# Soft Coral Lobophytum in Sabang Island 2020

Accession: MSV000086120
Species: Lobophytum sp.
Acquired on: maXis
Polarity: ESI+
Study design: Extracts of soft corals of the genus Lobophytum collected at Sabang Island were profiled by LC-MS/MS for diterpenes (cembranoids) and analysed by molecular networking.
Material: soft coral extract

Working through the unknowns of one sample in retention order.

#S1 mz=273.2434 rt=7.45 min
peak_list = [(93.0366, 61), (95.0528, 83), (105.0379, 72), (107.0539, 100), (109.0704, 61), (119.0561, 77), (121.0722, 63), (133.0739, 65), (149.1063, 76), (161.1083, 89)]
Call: No confident match or formula.

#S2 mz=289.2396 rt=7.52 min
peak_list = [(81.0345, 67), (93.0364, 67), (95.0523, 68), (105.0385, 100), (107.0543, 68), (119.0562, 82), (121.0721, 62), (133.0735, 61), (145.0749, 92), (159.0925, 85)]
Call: No annotation.

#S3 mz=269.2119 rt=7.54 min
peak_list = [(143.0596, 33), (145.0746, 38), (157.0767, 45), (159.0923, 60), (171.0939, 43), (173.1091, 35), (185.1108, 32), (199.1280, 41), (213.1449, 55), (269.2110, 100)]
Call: Unknown.

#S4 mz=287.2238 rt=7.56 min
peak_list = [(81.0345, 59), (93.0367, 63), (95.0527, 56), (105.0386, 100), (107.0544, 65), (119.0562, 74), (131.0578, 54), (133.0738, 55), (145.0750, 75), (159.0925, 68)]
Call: No annotation.

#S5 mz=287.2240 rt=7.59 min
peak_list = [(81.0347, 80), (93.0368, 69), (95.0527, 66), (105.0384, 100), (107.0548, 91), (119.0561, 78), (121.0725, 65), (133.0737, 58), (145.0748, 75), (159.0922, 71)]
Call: No annotation.

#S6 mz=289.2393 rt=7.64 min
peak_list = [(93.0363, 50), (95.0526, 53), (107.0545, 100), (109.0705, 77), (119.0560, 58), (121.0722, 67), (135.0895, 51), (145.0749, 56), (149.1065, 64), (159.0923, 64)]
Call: Not annotated.

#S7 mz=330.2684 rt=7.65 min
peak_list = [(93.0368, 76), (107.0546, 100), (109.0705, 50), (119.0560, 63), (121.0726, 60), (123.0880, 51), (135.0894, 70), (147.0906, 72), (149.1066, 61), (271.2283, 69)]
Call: No annotation.

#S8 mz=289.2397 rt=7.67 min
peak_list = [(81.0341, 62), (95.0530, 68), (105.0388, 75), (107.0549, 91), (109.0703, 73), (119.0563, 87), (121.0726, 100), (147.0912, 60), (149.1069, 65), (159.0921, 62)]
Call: Fragments with one fitting formula: 159.0921 C10H11N2+, 149.1069 C9H13N2+. Commonly read as 159.0921 (tryptophan immonium), though other structures fit.

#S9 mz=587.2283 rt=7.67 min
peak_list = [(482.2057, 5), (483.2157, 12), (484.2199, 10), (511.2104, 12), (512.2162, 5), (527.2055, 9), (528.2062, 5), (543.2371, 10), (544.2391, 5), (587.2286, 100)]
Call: Precursor loses CO2 to 543.2371, C2H4O2 to 527.2055.

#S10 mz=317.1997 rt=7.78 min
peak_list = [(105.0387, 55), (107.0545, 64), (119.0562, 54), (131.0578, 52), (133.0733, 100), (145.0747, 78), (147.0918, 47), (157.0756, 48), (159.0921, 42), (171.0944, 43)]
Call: Fragments with one fitting formula: 159.0921 C10H11N2+, 157.0756 C10H9N2+, 147.0918 C9H11N2+. Commonly read as 159.0921 (tryptophan immonium), though other structures fit.

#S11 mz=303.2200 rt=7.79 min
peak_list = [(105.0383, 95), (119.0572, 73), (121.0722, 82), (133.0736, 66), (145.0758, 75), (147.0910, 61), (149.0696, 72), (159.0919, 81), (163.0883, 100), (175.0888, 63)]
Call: Fragments with one fitting formula: 159.0919 C10H11N2+. Commonly read as 159.0919 (tryptophan immonium), though other structures fit.

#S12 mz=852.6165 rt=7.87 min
peak_list = [(85.0666, 6), (184.0518, 100), (185.0537, 8), (253.2737, 6), (428.3117, 11), (667.6027, 100, "C45H79O3+ (C3H8NO6P lost)"), (668.6055, 63), (669.6121, 14), (849.5920, 12), (850.6815, 11)]
Call: Best ion formula, uncertain: C48H87NO9P+. (p = 0.52)

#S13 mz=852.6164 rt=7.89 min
peak_list = [(85.0656, 8, "C5H9O+"), (99.0843, 8), (184.0519, 97), (185.0547, 10), (425.3012, 7), (428.3120, 11), (667.6036, 100, "C45H79O3+ (C3H8NO6P lost)"), (668.6062, 55), (669.6086, 13), (850.6658, 10)]
Call: Best ion formula, uncertain: C48H87NO9P+. (p = 0.52)

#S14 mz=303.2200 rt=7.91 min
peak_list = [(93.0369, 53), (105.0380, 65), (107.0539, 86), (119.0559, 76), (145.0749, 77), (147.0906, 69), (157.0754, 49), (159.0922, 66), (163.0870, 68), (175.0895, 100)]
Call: Unknown.

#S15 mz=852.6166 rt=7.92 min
peak_list = [(71.0489, 6, "C4H7O+"), (85.0654, 6, "C5H9O+"), (184.0516, 92), (428.3092, 7), (667.6036, 100, "C45H79O3+ (C3H8NO6P lost)"), (668.6064, 61), (669.6075, 15), (849.6030, 10), (850.6016, 7), (850.6736, 13)]
Call: Best ion formula, uncertain: C48H87NO9P+. (p = 0.52)

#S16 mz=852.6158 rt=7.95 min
peak_list = [(85.0675, 7), (184.0515, 100), (185.0537, 6), (428.3083, 8), (667.6042, 97, "C45H79O3+ (C3H8NO6P lost)"), (668.6066, 59), (669.6142, 15), (849.6011, 9), (850.5964, 6), (850.6723, 11)]
Call: Best ion formula, uncertain: C48H87NO9P+. (p = 0.52)

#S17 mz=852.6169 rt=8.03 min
peak_list = [(99.0841, 6), (184.0517, 82), (185.0580, 6), (541.3719, 13), (667.6014, 100, "C45H79O3+ (C3H8NO6P lost)"), (668.6055, 63), (669.6107, 16), (849.5959, 10), (850.6057, 8), (850.6644, 8)]
Call: Best ion formula, uncertain: C48H87NO9P+. (p = 0.52)

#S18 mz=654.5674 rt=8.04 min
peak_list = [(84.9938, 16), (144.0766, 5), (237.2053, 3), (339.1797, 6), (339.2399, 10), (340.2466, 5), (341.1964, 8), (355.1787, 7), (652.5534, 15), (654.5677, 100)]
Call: Fragments with one fitting formula: 144.0766 C5H10N3O2+.

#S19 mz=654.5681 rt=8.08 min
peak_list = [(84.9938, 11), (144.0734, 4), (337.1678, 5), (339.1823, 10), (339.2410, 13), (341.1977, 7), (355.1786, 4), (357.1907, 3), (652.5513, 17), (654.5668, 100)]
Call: No annotation.

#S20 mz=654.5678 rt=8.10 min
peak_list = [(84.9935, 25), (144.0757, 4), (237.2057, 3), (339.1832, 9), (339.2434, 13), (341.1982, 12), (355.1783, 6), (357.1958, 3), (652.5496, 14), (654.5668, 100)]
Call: Unknown.

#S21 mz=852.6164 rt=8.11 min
peak_list = [(85.0671, 6), (184.0513, 94), (428.3087, 8), (665.5907, 5), (667.6035, 100, "C45H79O3+ (C3H8NO6P lost)"), (668.6121, 48, "C41H83NO3P+ (C7H4O6 lost)"), (669.6085, 21), (849.5929, 8), (850.6702, 7), (850.7147, 6)]
Call: Best ion formula, uncertain: C48H87NO9P+. (p = 0.52)

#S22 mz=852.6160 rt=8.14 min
peak_list = [(85.0657, 6, "C5H9O+"), (99.0859, 7), (183.1891, 5), (184.0513, 90), (185.0546, 6), (428.3128, 6, "C20H47NO6P+"), (667.6043, 100, "C45H79O3+ (C3H8NO6P lost)"), (668.6071, 62), (669.6125, 16), (850.6783, 10)]
Call: Best ion formula, uncertain: C48H87NO9P+. (p = 0.52)

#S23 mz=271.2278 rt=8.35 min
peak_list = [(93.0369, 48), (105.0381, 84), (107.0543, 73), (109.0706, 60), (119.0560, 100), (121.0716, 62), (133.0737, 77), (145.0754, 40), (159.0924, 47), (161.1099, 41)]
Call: Unassigned.

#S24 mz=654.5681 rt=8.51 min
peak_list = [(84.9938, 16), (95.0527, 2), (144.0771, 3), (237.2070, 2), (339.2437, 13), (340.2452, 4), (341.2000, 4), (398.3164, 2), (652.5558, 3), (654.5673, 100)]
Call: Fragments with one fitting formula: 144.0771 C5H10N3O2+.

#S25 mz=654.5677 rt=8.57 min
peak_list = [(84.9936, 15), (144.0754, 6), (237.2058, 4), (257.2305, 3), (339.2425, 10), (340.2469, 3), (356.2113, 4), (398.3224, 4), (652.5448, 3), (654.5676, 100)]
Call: Unknown.

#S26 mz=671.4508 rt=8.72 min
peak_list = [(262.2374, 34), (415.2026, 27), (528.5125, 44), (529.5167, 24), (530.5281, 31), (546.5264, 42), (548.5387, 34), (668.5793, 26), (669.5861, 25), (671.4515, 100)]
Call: Not annotated.

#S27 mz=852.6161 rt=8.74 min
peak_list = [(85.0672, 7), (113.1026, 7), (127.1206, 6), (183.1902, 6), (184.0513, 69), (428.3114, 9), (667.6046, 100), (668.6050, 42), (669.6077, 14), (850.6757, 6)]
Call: Best ion formula, uncertain: C48H87NO9P+. (p = 0.52)

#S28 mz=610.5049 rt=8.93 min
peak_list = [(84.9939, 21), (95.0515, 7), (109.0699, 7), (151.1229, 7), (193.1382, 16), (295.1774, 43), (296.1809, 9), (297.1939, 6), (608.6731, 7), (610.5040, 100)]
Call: Fragments with one fitting formula: 151.1229 C9H15N2+.

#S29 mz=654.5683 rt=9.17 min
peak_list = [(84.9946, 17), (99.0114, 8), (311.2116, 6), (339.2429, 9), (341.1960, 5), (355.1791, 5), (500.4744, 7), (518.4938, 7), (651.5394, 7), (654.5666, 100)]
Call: No annotation.

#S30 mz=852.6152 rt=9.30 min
peak_list = [(85.0670, 7), (184.0514, 64), (428.3108, 9), (665.5870, 10, "C45H77O3+ (C3H10NO6P lost)"), (667.6028, 100, "C45H79O3+ (C3H8NO6P lost)"), (668.6058, 50), (669.6100, 13), (685.4614, 19), (686.4691, 7), (687.4814, 16)]
Call: Best ion formula, uncertain: C48H87NO9P+. (p = 0.52)

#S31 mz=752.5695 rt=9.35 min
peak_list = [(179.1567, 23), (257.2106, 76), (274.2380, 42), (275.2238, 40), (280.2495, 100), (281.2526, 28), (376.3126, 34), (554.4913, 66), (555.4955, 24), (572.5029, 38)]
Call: No annotation.

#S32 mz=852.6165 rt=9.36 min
peak_list = [(71.0477, 5), (99.0845, 6), (184.0517, 47), (425.2973, 5), (665.5904, 8), (667.6038, 100, "C45H79O3+ (C3H8NO6P lost)"), (668.6102, 57, "C41H83NO3P+ (C7H4O6 lost)"), (669.6094, 15), (687.4823, 14), (850.6706, 6)]
Call: Best ion formula, uncertain: C48H87NO9P+. (p = 0.52)

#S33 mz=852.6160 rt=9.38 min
peak_list = [(85.0668, 10), (141.1367, 6), (184.0520, 49), (428.3092, 10), (665.5873, 9, "C45H77O3+ (C3H10NO6P lost)"), (667.6016, 100, "C45H79O3+ (C3H8NO6P lost)"), (668.6065, 52), (669.6102, 13), (687.4810, 16), (850.6653, 5)]
Call: Best ion formula, uncertain: C48H87NO9P+. (p = 0.52)

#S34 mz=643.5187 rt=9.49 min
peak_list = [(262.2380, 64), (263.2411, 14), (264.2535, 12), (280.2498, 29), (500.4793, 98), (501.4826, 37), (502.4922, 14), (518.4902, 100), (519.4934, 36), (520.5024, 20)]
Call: Best ion formula, uncertain: C36H72N2O5P+. Another ion of the same compound would help confirm this.
